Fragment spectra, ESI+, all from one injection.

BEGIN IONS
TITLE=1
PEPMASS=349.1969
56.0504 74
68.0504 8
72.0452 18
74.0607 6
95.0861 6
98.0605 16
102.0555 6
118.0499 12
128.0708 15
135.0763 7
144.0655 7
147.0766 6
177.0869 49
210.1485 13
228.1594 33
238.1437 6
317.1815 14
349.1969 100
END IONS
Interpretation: Small ions: 147.0766 C5H11N2O3+, 144.0655 C6H10NO3+, 128.0708 C6H10NO2+, 118.0499 C4H8NO3+, 102.0555 C4H8NO2+, 98.0605 C5H8NO+, 95.0861 C7H11+, 74.0607 C3H8NO+. Formula: undetermined. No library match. Energy setting: 27.5.

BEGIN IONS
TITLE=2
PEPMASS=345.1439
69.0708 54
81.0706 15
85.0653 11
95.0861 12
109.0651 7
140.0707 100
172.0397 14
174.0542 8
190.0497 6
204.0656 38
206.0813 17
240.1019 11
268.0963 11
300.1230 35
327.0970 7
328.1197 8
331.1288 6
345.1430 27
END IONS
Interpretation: Neutral losses: CH3NO to 300.1230. Small ions: 140.0707 C7H10NO2+, 109.0651 C7H9O+, 95.0861 C7H11+, 85.0653 C5H9O+. Formula: undetermined. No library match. Energy setting: 27.5.

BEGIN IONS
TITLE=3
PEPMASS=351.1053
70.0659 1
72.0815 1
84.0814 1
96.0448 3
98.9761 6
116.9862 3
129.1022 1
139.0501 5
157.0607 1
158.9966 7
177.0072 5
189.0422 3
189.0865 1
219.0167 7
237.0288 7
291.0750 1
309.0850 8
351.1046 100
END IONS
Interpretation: Small ions: 157.0607 C6H9N2O3+, 139.0501 C6H7N2O2+, 129.1022 C6H13N2O+, 96.0448 C5H6NO+, 84.0814 C5H10N+, 72.0815 C4H10N+. Formula: undetermined. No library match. Energy setting: 27.5.

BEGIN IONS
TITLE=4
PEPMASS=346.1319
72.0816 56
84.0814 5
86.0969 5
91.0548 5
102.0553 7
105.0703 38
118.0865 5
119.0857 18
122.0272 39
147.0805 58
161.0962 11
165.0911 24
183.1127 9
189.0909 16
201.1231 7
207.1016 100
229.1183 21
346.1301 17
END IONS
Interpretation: C15H24NO6S+; most likely C15H23NO6S as [M+H]+. No structure assigned. Estimated probability 0.73. Energy setting: 27.5.
Peak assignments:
- 72.0816: C4H10N+
- 84.0814: C5H10N+
- 86.0969: C5H12N+
- 91.0548: C7H7+
- 102.0553: C4H8NO2+
- 105.0703: C8H9+
- 118.0865: C5H12NO2+
- 119.0857: C9H11+
- 122.0272: C3H8NO2S+
- 147.0805: C10H11O+
- 161.0962: C11H13O+
- 165.0911: C10H13O2+
- 189.0909: C12H13O2+
- 207.1016: C12H15O3+
- 346.1301: C15H24NO6S+ (precursor)

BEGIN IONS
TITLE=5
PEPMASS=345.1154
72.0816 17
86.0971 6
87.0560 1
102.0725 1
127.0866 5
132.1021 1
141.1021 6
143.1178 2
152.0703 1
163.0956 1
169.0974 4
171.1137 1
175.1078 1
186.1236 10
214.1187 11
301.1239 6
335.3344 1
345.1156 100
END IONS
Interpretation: Small ions: 169.0974 C8H13N2O2+, 143.1178 C7H15N2O+, 141.1021 C7H13N2O+, 132.1021 C6H14NO2+, 127.0866 C6H11N2O+, 87.0560 C3H7N2O+, 86.0971 C5H12N+. Formula: undetermined. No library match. Energy setting: 27.5.

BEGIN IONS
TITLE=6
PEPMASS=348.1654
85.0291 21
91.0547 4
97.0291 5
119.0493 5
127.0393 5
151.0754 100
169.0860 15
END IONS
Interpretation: [M+NH4]+ of C15H22O8; probably COc1cc(CCO)ccc1OC1OC(CO)C(O)C(O)C1O or a near isomer. Class: Organooxygen compounds. Estimated probability 0.79. Energy setting: 27.5.
Candidates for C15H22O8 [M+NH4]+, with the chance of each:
- 12% COc1cc(CCO)ccc1OC1OC(CO)C(O)C(O)C1O
- 8% COc1cc(CCOC2OC(CO)C(O)C(O)C2O)ccc1O
- 3% COc1ccc(CCO)cc1OC1OC(CO)C(O)C(O)C1O (in silico)
- 77% none of these
Peak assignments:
- 85.0291: C4H5O2+
- 91.0547: C7H7+
- 97.0291: C5H5O2+
- 119.0493: C8H7O+
- 127.0393: C6H7O3+
- 151.0754: C9H11O2+
- 169.0860: C9H13O3+

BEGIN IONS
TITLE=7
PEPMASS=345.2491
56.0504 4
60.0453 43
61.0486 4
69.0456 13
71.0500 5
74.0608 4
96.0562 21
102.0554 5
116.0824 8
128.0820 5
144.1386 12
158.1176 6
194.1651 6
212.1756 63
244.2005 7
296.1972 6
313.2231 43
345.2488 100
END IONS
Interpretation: Neutral losses: CH4O to 313.2231. Small ions: 158.1176 C8H16NO2+, 144.1386 C8H18NO+, 128.0820 C5H10N3O+, 116.0824 C4H10N3O+, 102.0554 C4H8NO2+, 96.0562 C4H6N3+. Formula: undetermined. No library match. Energy setting: 27.5.

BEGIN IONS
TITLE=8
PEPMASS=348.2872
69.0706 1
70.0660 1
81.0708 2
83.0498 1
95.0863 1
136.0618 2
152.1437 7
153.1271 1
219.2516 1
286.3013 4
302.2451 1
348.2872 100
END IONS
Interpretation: Neutral losses: C2H6O to 302.2451. Small ions: 152.1437 C10H18N+, 136.0618 C5H6N5+, 95.0863 C7H11+, 83.0498 C5H7O+. Formula: undetermined. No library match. Energy setting: 27.5.

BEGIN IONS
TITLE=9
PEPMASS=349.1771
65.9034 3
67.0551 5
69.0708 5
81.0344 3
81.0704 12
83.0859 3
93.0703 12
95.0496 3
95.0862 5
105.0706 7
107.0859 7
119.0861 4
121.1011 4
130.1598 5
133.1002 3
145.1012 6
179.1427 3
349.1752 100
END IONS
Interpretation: Small ions: 145.1012 C11H13+, 130.1598 C8H20N+, 121.1011 C9H13+, 119.0861 C9H11+, 107.0859 C8H11+, 105.0706 C8H9+, 95.0862 C7H11+, 95.0496 C6H7O+, 93.0703 C7H9+, 83.0859 C6H11+, 81.0704 C6H9+. Formula: undetermined. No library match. Energy setting: 27.5.

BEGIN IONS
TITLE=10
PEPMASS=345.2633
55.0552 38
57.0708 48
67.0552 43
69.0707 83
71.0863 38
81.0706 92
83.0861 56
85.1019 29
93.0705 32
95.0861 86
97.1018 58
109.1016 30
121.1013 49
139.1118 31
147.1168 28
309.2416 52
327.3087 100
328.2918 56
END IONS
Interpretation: C19H37O5+; most likely C19H36O5 as [M+H]+. No structure assigned. Estimated probability 1.00. Energy setting: 27.5.
Candidates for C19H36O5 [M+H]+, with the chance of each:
- 16% bempedoic acid, CC(C)(CCCCCC(O)CCCCCC(C)(C)C(=O)O)C(=O)O
- 84% none of these
Peak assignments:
- 55.0552: C4H7+
- 57.0708: C4H9+
- 67.0552: C5H7+
- 69.0707: C5H9+
- 71.0863: C5H11+
- 81.0706: C6H9+
- 83.0861: C6H11+
- 85.1019: C6H13+
- 93.0705: C7H9+
- 95.0861: C7H11+
- 97.1018: C7H13+
- 109.1016: C8H13+
- 121.1013: C9H13+
- 139.1118: C9H15O+
- 147.1168: C11H15+

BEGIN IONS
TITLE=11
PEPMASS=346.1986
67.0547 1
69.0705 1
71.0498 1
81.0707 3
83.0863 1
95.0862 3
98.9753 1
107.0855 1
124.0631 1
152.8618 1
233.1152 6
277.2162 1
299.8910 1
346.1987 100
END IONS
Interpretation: Tentative composition C18H29NNaO4+. Estimated probability 0.64. Energy setting: 27.5.
Peak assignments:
- 67.0547: C5H7+
- 69.0705: C5H9+
- 71.0498: C4H7O+
- 81.0707: C6H9+
- 83.0863: C6H11+
- 95.0862: C7H11+
- 107.0855: C8H11+
- 233.1152: C12H18NaO3+
- 277.2162: C18H29O2+
- 346.1987: C18H29NNaO4+ (precursor)

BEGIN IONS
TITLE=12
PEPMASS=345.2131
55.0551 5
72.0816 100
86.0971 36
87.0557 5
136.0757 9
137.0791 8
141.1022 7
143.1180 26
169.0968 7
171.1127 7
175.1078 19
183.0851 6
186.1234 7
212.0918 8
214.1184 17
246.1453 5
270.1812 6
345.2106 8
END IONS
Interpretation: C15H29N4O5+; most likely C15H28N4O5 as [M+H]+. No structure assigned. Estimated probability 0.89. Energy setting: 27.5.
Candidates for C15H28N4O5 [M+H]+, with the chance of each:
- 17% Val-Asn-Ile, CCC(C)C(NC(=O)C(CC(N)=O)NC(=O)C(N)C(C)C)C(=O)O
- 14% Val-Asn-Leu, CC(C)CC(NC(=O)C(CC(N)=O)NC(=O)C(N)C(C)C)C(=O)O
- 69% none of these
Peak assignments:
- 55.0551: C4H7+
- 72.0816: C4H10N+
- 86.0971: C5H12N+
- 87.0557: C3H7N2O+
- 136.0757: C8H10NO+
- 141.1022: C7H13N2O+
- 143.1180: C7H15N2O+
- 169.0968: C8H13N2O2+
- 171.1127: C8H15N2O2+
- 175.1078: C7H15N2O3+
- 186.1234: C8H16N3O2+
- 212.0918: C10H14NO4+
- 214.1184: C9H16N3O3+
- 246.1453: C10H20N3O4+
- 270.1812: C13H24N3O3+
- 345.2106: C15H29N4O5+ (precursor)

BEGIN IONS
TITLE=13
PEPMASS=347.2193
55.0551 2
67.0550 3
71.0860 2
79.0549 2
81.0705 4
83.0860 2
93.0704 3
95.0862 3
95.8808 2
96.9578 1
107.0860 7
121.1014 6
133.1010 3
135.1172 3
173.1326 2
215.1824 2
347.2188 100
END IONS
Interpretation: Small ions: 135.1172 C10H15+, 133.1010 C10H13+, 121.1014 C9H13+, 107.0860 C8H11+, 95.0862 C7H11+, 93.0704 C7H9+, 83.0860 C6H11+, 81.0705 C6H9+, 79.0549 C6H7+, 71.0860 C5H11+. Candidate ion formulas, none certain: C19H32NaO4+, score 0.38. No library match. Energy setting: 27.5.

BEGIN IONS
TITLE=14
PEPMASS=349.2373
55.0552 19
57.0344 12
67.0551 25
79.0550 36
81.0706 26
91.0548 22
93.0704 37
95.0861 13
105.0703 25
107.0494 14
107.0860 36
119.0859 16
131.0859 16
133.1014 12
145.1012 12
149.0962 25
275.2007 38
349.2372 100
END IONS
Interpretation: A weak lead: MG 18:4;O, C21H34O5, [M+H-H2O]+. Estimated probability 0.57. Energy setting: 27.5.
Peak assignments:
- 55.0552: C4H7+
- 57.0344: C3H5O+
- 67.0551: C5H7+
- 79.0550: C6H7+
- 81.0706: C6H9+
- 91.0548: C7H7+
- 93.0704: C7H9+
- 95.0861: C7H11+
- 105.0703: C8H9+
- 107.0494: C7H7O+
- 107.0860: C8H11+
- 119.0859: C9H11+
- 131.0859: C10H11+
- 133.1014: C10H13+
- 145.1012: C11H13+
- 149.0962: C10H13O+
- 275.2007: C18H27O2+
- 349.2372: C21H33O4+ (precursor)

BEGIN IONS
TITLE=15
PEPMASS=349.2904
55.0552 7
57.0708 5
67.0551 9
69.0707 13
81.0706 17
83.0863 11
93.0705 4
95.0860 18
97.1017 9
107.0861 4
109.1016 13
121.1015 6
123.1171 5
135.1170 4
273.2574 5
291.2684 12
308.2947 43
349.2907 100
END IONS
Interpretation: Small ions: 135.1170 C10H15+, 123.1171 C9H15+, 121.1015 C9H13+, 109.1016 C8H13+, 107.0861 C8H11+, 97.1017 C7H13+, 95.0860 C7H11+, 93.0705 C7H9+, 81.0706 C6H9+. Formula: undetermined. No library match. Energy setting: 27.5.

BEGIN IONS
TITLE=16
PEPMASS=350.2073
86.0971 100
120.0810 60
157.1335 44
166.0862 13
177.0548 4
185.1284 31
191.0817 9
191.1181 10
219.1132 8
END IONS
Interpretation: [M+H]+ of C18H27N3O4; probably Ile-Ala-Phe, CCC(C)C(N)C(=O)NC(C)C(=O)NC(Cc1ccccc1)C(=O)O or a near isomer. Class: Polypeptides. Estimated probability 0.72. Energy setting: 27.5.
Candidates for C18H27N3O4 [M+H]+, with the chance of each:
- 72% Ile-Ala-Phe, CCC(C)C(N)C(=O)NC(C)C(=O)NC(Cc1ccccc1)C(=O)O
- 6% Leu-Ala-Phe, CC(C)CC(N)C(=O)NC(C)C(=O)NC(Cc1ccccc1)C(=O)O
- 22% none of these
Peak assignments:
- 86.0971: C5H12N+
- 120.0810: C8H10N+
- 157.1335: C8H17N2O+
- 166.0862: C9H12NO2+
- 177.0548: C10H9O3+
- 185.1284: C9H17N2O2+
- 191.0817: C10H11N2O2+
- 191.1181: C11H15N2O+
- 219.1132: C12H15N2O2+

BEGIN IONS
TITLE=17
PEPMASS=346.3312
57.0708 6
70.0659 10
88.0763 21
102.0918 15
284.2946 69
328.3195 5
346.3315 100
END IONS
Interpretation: Tentatively 2-[2-(2-hydroxyethoxy)ethyl-tetradecylamino]ethanol, CCCCCCCCCCCCCCN(CCO)CCOCCO or a related isomer (C20H43NO3, [M+H]+). Estimated probability 0.54. Energy setting: 27.5.
Candidates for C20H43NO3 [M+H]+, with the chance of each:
- 54% 2-[2-(2-hydroxyethoxy)ethyl-tetradecylamino]ethanol, CCCCCCCCCCCCCCN(CCO)CCOCCO
- 46% none of these
Peak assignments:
- 57.0708: C4H9+
- 70.0659: C4H8N+
- 88.0763: C4H10NO+
- 102.0918: C5H12NO+
- 284.2946: C18H38NO+
- 346.3315: C20H44NO3+ (precursor)

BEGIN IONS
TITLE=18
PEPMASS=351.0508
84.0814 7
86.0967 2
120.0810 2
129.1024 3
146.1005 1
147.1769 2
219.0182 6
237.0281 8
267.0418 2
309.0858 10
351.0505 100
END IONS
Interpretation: Small ions: 129.1024 C6H13N2O+, 120.0810 C8H10N+, 86.0967 C5H12N+, 84.0814 C5H10N+. Formula: undetermined. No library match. Energy setting: 27.5.

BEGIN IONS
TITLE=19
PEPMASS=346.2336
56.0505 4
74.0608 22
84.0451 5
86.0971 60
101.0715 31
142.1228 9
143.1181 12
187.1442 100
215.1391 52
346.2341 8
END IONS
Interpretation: Tentatively Thr-Leu-Ile, CCC(C)C(NC(=O)C(CC(C)C)NC(=O)C(N)C(C)O)C(=O)O or a related isomer (C16H31N3O5, [M+H]+). Class: Polypeptides. Estimated probability 0.52. Energy setting: 27.5.
Candidates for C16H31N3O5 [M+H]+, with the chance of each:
- 13% Thr-Ile-Ile, CCC(C)C(NC(=O)C(NC(=O)C(N)C(C)O)C(C)CC)C(=O)O
- 7% Thr-Ile-Leu, CCC(C)C(NC(=O)C(N)C(C)O)C(=O)NC(CC(C)C)C(=O)O
- 5% Thr-Leu-Ile, CCC(C)C(NC(=O)C(CC(C)C)NC(=O)C(N)C(C)O)C(=O)O
- 75% none of these
Peak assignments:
- 56.0505: C3H6N+
- 74.0608: C3H8NO+
- 84.0451: C4H6NO+
- 86.0971: C5H12N+
- 101.0715: C4H9N2O+
- 142.1228: C8H16NO+
- 143.1181: C7H15N2O+
- 187.1442: C9H19N2O2+
- 215.1391: C10H19N2O3+
- 346.2341: C16H32N3O5+ (precursor)

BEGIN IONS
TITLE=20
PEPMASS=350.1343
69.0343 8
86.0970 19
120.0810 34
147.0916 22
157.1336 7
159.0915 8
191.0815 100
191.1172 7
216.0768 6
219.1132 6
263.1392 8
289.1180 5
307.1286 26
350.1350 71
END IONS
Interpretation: C16H20N3O6+; most likely C16H19N3O6 as [M+H]+. No structure assigned. Estimated probability 0.72. Energy setting: 27.5.
Peak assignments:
- 69.0343: C4H5O+
- 86.0970: C5H12N+
- 120.0810: C8H10N+
- 147.0916: C9H11N2+
- 159.0915: C10H11N2+
- 191.0815: C10H11N2O2+
- 216.0768: C11H10N3O2+
- 219.1132: C12H15N2O2+
- 263.1392: C14H19N2O3+
- 289.1180: C15H17N2O4+
- 307.1286: C15H19N2O5+
- 350.1350: C16H20N3O6+ (precursor)

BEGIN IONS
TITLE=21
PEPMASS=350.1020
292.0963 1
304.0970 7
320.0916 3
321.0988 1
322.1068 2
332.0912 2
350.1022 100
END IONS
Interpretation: C20H16NO5+; most likely C20H15NO5 as [M+H]+. No structure assigned. Estimated probability 0.73. Energy setting: 27.5.
Peak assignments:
- 292.0963: C18H14NO3+
- 304.0970: C19H14NO3+
- 320.0916: C19H14NO4+
- 322.1068: C19H16NO4+
- 332.0912: C20H14NO4+
- 350.1022: C20H16NO5+ (precursor)

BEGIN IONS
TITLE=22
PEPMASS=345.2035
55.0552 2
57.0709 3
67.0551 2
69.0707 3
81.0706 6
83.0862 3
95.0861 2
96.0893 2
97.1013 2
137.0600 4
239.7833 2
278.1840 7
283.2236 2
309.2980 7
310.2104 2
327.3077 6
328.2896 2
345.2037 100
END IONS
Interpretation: Small ions: 137.0600 C8H9O2+, 97.1013 C7H13+, 95.0861 C7H11+, 83.0862 C6H11+. Formula: undetermined. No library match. Energy setting: 27.5.

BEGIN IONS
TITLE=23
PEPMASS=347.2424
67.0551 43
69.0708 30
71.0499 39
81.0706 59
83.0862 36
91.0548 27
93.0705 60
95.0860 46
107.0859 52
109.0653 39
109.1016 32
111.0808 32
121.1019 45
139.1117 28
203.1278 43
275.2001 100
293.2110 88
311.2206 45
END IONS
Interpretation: A weak lead: FA 18:1;O4, C18H34O6, [M+H]+. Estimated probability 0.68. Energy setting: 27.5.
Peak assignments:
- 67.0551: C5H7+
- 69.0708: C5H9+
- 71.0499: C4H7O+
- 81.0706: C6H9+
- 83.0862: C6H11+
- 91.0548: C7H7+
- 93.0705: C7H9+
- 95.0860: C7H11+
- 107.0859: C8H11+
- 109.0653: C7H9O+
- 109.1016: C8H13+
- 111.0808: C7H11O+
- 121.1019: C9H13+
- 139.1117: C9H15O+
- 203.1278: C10H19O4+
- 275.2001: C18H27O2+
- 293.2110: C18H29O3+

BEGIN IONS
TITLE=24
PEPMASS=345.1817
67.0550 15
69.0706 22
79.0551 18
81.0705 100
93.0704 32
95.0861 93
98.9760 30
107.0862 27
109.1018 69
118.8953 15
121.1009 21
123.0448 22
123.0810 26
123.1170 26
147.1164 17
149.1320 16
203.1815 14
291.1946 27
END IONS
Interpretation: Small ions: 123.1170 C9H15+, 123.0810 C8H11O+, 123.0448 C7H7O2+, 121.1009 C9H13+, 109.1018 C8H13+, 107.0862 C8H11+, 95.0861 C7H11+, 93.0704 C7H9+, 81.0705 C6H9+. Formula: undetermined. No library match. Energy setting: 27.5.

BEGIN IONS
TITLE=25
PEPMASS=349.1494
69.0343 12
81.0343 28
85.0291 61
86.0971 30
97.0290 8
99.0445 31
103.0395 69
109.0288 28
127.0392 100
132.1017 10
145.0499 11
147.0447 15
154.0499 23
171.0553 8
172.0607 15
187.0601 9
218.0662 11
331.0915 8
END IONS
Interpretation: Small ions: 172.0607 C7H10NO4+, 154.0499 C7H8NO3+, 145.0499 C6H9O4+, 132.1017 C6H14NO2+, 127.0392 C6H7O3+, 109.0288 C6H5O2+, 103.0395 C4H7O3+, 99.0445 C5H7O2+, 97.0290 C5H5O2+, 86.0971 C5H12N+, 85.0291 C4H5O2+. Formula: undetermined. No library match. Energy setting: 27.5.

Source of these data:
Organism listed for the study: Astragalus membranaceus
MS platform: Q Exactive
Dataset: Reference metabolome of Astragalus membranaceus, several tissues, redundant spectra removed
